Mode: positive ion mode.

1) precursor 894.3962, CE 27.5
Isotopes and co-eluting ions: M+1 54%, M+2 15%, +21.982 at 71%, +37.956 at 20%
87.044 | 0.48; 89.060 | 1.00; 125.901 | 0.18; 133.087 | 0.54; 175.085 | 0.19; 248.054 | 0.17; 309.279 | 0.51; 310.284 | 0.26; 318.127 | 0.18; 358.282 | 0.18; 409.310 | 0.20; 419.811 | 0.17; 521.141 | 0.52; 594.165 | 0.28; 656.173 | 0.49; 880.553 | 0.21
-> Low-mass fragments fit 89.060 C4H9O2+, 87.044 C4H7O2+. No confident formula. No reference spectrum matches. It comes off at 4.7 min.

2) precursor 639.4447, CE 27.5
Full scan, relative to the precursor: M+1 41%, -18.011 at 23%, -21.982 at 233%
70.943 | 0.10; 86.097 | 0.26 <C5H12N+>; 91.952 | 0.40; 146.982 | 0.19 <C2H5NaO4P+>; 219.175 | 0.19; 291.053 | 0.12; 306.219 | 0.12; 456.383 | 1.00; 580.372 | 0.34 <C30H56NNaO6P+ loss of C3H9N>; 617.102 | 0.12
-> Tentatively the lipid SM 28:2;O2 (C33H65N2O6P, [M+Na]+). It comes off at 4.4 min.

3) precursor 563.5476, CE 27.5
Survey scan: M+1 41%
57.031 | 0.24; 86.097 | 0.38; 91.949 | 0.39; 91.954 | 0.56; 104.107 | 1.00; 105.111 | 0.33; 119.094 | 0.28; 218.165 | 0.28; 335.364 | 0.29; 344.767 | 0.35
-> Low-mass fragments fit 104.107 C5H14NO+, 86.097 C5H12N+. No confident formula. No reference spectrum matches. It comes off at 4.2 min.

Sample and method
Sample origin: Mus musculus
Acquired on: Thermo Q Exactive Orbitrap
Study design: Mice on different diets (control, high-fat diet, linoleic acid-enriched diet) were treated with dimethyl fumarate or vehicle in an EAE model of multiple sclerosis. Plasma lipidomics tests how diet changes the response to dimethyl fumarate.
Treatment: vehicle
Material: blood plasma
Medium: linoleic acid-enriched diet
This injection: diet: LA; sample source: Plasma
Data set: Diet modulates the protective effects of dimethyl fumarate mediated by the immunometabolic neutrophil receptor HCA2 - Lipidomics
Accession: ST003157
